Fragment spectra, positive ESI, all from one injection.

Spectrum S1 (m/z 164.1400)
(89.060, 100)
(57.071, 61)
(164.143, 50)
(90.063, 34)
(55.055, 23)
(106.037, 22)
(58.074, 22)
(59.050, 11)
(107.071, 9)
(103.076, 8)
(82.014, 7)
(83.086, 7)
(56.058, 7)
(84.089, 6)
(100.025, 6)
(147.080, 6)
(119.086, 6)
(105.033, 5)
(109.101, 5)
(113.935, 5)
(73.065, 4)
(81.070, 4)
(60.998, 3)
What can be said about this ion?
Tentative composition C11H18N+. Some main peaks are unassigned, so the spectrum may be mixed. RT = 8.9 min

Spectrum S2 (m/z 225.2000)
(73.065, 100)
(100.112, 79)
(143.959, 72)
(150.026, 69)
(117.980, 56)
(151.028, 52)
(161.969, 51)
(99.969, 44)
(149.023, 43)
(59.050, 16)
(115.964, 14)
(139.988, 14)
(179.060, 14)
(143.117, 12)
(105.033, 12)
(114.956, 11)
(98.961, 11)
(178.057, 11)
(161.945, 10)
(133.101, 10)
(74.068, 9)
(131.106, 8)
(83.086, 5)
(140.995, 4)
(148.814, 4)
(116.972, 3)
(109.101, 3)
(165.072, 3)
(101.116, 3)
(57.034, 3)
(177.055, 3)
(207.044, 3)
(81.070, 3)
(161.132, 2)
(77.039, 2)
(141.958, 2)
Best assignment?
Unassigned. RT = 8.9 min

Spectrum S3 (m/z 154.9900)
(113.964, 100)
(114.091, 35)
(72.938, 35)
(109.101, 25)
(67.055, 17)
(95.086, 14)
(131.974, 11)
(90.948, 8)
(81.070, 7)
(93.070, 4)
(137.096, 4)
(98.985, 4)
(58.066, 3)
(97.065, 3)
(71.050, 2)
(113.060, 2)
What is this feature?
Likely iron adduct ion: FeC4H7N2O+. RT = 8.9 min

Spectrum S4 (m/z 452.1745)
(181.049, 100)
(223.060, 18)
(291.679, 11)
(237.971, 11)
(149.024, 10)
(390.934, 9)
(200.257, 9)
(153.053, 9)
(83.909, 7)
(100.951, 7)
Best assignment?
Ion C18H30NO12+, likely [M+NH4]+ of C18H26O12; structure open. This scan alone may not settle the call. RT = 6.4 min.
Peak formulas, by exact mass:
- 149.024 C8H5O3+
- 181.049 C9H9O4+
- 223.060 C11H11O5+
Candidates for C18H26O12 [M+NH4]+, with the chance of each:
- COC(=O)CC1C(C(=O)OC)=COC(OC2OC(CO)C(O)C(O)C2O)C1=CCO, p=29%
- something else, p=71%

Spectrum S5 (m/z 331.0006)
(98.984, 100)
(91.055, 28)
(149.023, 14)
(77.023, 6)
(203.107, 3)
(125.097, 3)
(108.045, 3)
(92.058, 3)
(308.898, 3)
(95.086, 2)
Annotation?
Small ions: 91.055 C7H7+, 77.023 C2H5O3+. Possible markers: 91.055 (benzyl or tropylium). RT = 9.0 min

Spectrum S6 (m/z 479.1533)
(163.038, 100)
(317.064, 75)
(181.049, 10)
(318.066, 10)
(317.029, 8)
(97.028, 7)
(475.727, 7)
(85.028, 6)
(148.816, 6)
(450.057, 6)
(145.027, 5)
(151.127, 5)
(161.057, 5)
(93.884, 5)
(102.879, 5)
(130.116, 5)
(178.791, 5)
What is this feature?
Tentative composition C23H27O11+. RT = 7.7 min.
Peak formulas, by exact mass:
- 85.028 C4H5O2+
- 97.028 C5H5O2+
- 145.027 C9H5O2+
- 163.038 C9H7O3+
- 181.049 C9H9O4+
- 317.029 C15H9O8+
- 317.064 C16H13O7+

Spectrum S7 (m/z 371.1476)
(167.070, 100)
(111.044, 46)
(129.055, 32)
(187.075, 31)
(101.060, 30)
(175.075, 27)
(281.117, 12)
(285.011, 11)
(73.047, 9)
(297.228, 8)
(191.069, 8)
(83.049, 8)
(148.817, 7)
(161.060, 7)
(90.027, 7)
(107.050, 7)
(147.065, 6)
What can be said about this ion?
Tentative composition C21H23O6+. RT = 8.0 min.
Peak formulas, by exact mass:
- 83.049 C5H7O+
- 101.060 C5H9O2+
- 107.050 C7H7O+
- 111.044 C6H7O2+
- 129.055 C6H9O3+
- 147.065 C6H11O4+
- 161.060 C10H9O2+
- 167.070 C9H11O3+
- 175.075 C11H11O2+
- 187.075 C12H11O2+
- 191.069 C11H11O3+
- 281.117 C18H17O3+ (loss of C3H6O3)

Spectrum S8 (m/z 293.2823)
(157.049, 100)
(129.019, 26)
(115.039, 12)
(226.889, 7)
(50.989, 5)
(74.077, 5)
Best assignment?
No annotation. RT = 12.3 min

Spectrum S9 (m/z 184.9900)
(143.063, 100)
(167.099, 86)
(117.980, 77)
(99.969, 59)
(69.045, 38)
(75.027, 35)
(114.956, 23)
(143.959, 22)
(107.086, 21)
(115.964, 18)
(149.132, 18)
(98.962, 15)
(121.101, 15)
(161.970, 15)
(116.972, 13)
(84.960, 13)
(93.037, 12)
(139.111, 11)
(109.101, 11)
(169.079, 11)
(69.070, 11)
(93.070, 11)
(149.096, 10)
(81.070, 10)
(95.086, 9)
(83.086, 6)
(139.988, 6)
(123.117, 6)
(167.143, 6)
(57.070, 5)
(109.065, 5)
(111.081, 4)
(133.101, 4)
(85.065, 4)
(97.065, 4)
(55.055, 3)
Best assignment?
No confident match or formula. RT = 8.8 min

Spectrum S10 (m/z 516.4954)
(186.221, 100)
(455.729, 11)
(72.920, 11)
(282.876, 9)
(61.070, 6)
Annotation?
Candidate ion formulas, none certain: C31H66NO4+ 0.15. RT = 11.3 min

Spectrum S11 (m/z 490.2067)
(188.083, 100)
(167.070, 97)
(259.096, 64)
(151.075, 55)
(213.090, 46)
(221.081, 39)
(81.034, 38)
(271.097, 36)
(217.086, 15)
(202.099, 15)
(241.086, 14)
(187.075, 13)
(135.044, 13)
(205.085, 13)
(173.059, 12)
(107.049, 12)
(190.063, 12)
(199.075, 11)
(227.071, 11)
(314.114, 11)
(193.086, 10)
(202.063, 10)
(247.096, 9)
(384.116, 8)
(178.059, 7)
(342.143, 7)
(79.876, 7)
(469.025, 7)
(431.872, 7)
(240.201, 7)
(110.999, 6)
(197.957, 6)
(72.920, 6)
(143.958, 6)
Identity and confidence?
Likely calcium adduct ion: CaC16H39N4O8Cl+. RT = 8.5 min

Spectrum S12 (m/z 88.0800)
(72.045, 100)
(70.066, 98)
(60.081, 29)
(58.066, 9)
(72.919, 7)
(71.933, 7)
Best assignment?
Unknown. RT = 9.9 min

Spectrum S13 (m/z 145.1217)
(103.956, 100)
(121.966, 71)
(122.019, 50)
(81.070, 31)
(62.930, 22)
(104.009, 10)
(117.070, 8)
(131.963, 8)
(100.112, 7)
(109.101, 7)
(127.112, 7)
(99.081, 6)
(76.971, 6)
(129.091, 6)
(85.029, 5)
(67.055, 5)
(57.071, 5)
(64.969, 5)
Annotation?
Ion C8H17O2+, likely [M+H]+ of C8H16O2; structure open. Some main peaks are unassigned, so the spectrum may be mixed. RT = 8.3 min

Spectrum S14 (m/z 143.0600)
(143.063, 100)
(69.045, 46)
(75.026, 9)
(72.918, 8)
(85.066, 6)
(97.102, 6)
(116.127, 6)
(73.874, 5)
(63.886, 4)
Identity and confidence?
Small ions: 85.066 C5H9O+, 69.045 C3H5N2+. Candidate ion formulas, none certain: C9H7N2+ 0.43. RT = 11.2 min

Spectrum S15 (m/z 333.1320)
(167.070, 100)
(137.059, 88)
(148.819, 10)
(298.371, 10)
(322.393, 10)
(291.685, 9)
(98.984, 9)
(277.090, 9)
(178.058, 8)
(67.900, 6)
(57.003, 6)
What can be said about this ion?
Tentative composition C18H21O6+. RT = 5.0 min.
Peak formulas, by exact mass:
- 137.059 C8H9O2+
- 167.070 C9H11O3+

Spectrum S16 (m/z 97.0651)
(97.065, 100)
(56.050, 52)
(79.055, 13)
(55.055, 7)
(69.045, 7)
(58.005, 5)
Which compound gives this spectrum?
Tentative composition C6H9O+. Possibly formed in the source. RT = 8.9 min

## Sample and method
The study covers: Bacteria, Fungi
Instrument: Q Exactive Plus
Sample: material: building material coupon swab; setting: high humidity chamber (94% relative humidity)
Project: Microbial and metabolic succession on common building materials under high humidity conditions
